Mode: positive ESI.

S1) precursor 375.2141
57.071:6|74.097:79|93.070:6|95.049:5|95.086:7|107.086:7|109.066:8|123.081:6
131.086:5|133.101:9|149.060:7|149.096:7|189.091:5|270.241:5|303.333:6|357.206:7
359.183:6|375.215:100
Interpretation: Ion formula probably C20H32NaO5+. RT = 4.4 min

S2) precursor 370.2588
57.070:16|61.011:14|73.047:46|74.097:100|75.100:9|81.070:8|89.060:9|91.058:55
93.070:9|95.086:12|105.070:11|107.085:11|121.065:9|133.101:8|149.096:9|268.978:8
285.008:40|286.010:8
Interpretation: Ion formula C20H36NO5+; adduct and structure open. RT = 4.4 min

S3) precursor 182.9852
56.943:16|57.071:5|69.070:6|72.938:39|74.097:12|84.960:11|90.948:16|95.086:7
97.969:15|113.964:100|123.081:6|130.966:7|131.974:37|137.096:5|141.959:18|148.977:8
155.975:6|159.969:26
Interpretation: Reads as inorganic or metal-containing ion. (p = 0.80). RT = 4.3 min

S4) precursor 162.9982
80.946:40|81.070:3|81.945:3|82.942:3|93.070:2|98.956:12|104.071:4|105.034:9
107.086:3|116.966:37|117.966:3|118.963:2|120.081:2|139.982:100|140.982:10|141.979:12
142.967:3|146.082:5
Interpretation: Reads as inorganic or metal-containing ion. (p = 0.80). RT = 4.4 min

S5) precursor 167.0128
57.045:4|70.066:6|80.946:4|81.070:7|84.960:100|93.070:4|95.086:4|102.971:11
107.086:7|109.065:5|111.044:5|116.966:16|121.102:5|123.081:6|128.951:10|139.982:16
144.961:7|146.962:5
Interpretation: Reads as inorganic or metal-containing ion. A better scan would help confirm this. (p = 0.78). RT = 4.3 min

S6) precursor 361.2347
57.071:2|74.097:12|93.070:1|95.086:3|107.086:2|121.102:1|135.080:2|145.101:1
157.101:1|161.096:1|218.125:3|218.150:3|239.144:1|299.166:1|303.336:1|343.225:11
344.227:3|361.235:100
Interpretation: Ion formula probably C20H34NaO4+. RT = 4.3 min

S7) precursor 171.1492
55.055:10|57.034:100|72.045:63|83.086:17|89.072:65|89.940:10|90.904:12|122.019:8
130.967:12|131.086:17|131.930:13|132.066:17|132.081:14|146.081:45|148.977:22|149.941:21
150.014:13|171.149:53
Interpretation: Likely formula C9H18N2O ([M+H]+, ion C9H19N2O+). (p = 0.81). RT = 4.4 min.
Fragment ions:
m/z 171.149 C9H19N2O+ precursor
m/z 89.072 C3H9N2O+ (loss of C6H10)
m/z 83.086 C6H11+ (loss of C3H8N2O)
m/z 72.045 C3H6NO+ (loss of C6H13N)
m/z 57.034 C3H5O+
m/z 55.055 C4H7+

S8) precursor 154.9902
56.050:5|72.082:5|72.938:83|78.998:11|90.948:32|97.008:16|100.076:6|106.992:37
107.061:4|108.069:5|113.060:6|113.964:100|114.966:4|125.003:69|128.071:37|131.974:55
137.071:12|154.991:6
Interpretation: Likely iron adduct ion: FeC4H7N2O+. (p = 0.90). RT = 4.4 min

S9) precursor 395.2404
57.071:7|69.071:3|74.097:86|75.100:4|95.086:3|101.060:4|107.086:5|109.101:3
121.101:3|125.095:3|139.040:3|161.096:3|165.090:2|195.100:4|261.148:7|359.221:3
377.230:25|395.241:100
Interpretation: Ion formula probably C20H36NaO6+. Another ion of the same compound would help confirm this. RT = 4.4 min

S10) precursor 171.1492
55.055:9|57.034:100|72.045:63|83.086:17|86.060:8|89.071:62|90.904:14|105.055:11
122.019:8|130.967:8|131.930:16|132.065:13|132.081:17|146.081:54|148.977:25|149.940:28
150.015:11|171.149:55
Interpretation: Likely formula C9H18N2O ([M+H]+, ion C9H19N2O+). (p = 0.81). RT = 4.5 min.
Fragment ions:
m/z 171.149 C9H19N2O+ precursor
m/z 89.071 C3H9N2O+ (loss of C6H10)
m/z 86.060 C4H8NO+ (loss of C5H11N)
m/z 83.086 C6H11+ (loss of C3H8N2O)
m/z 72.045 C3H6NO+ (loss of C6H13N)
m/z 57.034 C3H5O+
m/z 55.055 C4H7+

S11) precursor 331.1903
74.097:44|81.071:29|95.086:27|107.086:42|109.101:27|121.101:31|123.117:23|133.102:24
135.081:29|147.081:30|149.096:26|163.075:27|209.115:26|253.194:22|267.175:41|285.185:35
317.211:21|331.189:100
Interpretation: Ion formula C20H27O4+; adduct and structure open. (p = 1.00). RT = 4.4 min.
Fragment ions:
m/z 331.189 C20H27O4+ precursor
m/z 285.185 C19H25O2+ (loss of CH2O2)
m/z 267.175 C19H23O+ (loss of CH2O2 + H2O)
m/z 163.075 C10H11O2+
m/z 149.096 C10H13O+
m/z 147.081 C10H11O+
m/z 135.081 C9H11O+
m/z 109.101 C8H13+
m/z 107.086 C8H11+
m/z 95.086 C7H11+
m/z 81.071 C6H9+

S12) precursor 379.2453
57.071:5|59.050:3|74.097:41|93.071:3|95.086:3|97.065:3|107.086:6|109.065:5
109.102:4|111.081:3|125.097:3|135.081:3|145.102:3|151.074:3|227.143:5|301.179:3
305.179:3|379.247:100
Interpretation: By mass alone: 135.081 C9H11O+, 111.081 C7H11O+, 109.102 C8H13+, 109.065 C7H9O+, 107.086 C8H11+, 97.065 C6H9O+, 95.086 C7H11+. RT = 4.4 min

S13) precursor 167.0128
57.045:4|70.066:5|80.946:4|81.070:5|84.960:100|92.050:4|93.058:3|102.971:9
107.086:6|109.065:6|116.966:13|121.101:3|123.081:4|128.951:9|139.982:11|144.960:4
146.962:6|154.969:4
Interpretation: Reads as inorganic or metal-containing ion. A better scan would help confirm this. (p = 0.78). RT = 4.4 min

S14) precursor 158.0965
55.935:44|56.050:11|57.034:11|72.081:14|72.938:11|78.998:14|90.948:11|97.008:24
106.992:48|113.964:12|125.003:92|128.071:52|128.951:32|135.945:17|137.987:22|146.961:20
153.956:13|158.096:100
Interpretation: Not annotated. RT = 4.4 min

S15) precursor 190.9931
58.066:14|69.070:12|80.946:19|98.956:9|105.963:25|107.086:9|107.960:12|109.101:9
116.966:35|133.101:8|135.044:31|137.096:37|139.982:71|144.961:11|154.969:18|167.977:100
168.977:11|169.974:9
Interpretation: Reads as inorganic or metal-containing ion. A better scan would help confirm this. (p = 0.78). RT = 4.4 min

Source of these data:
Source given for the study: environmental samples
Instrument: Q Exactive HF
Preparation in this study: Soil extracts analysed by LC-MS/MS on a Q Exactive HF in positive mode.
Method: positive mode LC-MS/MS, Q Exactive HF
Setting: forest
Material: forest soil
Title: Tuebingen Forest Soil Meta-Metabolome
